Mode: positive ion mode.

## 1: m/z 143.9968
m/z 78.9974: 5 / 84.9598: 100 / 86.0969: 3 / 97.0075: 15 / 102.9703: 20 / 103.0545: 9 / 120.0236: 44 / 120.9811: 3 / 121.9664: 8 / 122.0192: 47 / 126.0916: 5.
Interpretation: Reads as inorganic or metal-containing ion. This scan alone may not settle the call. Estimated probability 0.78. tR 0.7 min.

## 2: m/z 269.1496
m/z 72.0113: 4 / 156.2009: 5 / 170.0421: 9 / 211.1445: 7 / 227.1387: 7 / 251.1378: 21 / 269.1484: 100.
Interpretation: Best ion formula, uncertain: C13H21N2O4+. This scan alone may not settle the call. tR 0.8 min.

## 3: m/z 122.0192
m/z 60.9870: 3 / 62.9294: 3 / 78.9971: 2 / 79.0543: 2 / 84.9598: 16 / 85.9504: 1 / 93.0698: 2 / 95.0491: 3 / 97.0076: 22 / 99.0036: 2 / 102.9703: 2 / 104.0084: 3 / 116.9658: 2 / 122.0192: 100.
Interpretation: Mass differences fit H2O to 104.0084. tR 0.9 min.

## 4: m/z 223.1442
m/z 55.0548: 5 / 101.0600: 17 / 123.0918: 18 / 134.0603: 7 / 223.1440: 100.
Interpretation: Best ion formula, uncertain: C12H19N2O2+. Estimated probability 0.51. tR 0.7 min.
Possible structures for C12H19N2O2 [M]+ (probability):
CN(C)c1cc[n+](CCCCC(=O)O)cc1 (in silico) 0.12
other 0.88
Peak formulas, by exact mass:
55.0548: C4H7+
101.0600: C5H9O2+
123.0918: C7H11N2+
134.0603: C8H8NO+
223.1440: precursor

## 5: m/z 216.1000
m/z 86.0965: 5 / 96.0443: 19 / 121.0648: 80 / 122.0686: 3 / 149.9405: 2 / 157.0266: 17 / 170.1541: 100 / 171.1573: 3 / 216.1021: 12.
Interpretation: Best ion formula, uncertain: C11H15NNaO2+. This scan alone may not settle the call. Estimated probability 0.67. tR 0.9 min.
Peak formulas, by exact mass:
86.0965: C5H12N+
96.0443: C5H6NO+
121.0648: C8H9O+
157.0266: C8H6NaO2+

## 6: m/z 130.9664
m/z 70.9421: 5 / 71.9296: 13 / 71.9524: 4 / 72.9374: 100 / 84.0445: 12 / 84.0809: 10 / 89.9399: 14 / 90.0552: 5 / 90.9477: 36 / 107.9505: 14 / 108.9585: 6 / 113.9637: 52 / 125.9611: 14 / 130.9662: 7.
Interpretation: Reads as inorganic or metal-containing ion. Estimated probability 0.80. tR 0.8 min.

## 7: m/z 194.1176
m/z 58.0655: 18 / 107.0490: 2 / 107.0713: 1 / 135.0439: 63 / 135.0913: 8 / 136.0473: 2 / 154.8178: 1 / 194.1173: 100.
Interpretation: Tentatively (4-carboxyphenyl)methyl-trimethylazanium, C[N+](C)(C)Cc1ccc(C(=O)O)cc1 (C11H16NO2, [M]+). Estimated probability 0.57. tR 0.6 min.
Possible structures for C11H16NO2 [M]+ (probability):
(4-carboxyphenyl)methyl-trimethylazanium, C[N+](C)(C)Cc1ccc(C(=O)O)cc1 0.57
(3-carboxyphenyl)methyl-trimethylazanium, C[N+](C)(C)Cc1cccc(C(=O)O)c1 0.06
other 0.37
Peak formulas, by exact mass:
58.0655: C3H8N+
135.0439: C8H7O2+
194.1173: precursor

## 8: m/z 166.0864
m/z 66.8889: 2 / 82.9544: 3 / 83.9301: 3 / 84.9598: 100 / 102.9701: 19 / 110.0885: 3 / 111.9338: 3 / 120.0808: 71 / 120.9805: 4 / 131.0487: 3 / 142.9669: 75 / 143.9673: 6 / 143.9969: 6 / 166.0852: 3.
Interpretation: The ion is C9H12NO2+. Much of the strong signal is not assigned to this ion. tR 0.8 min.

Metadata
Organism: Rattus norvegicus
Acquired on: Q Exactive
Extract: 50% MeOH
Material: cecum
Setting: site MI
Method: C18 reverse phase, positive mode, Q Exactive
Title: CMI - SEED - Cecum Metabolomics
Keywords: rat, cecum, SEED, CMI
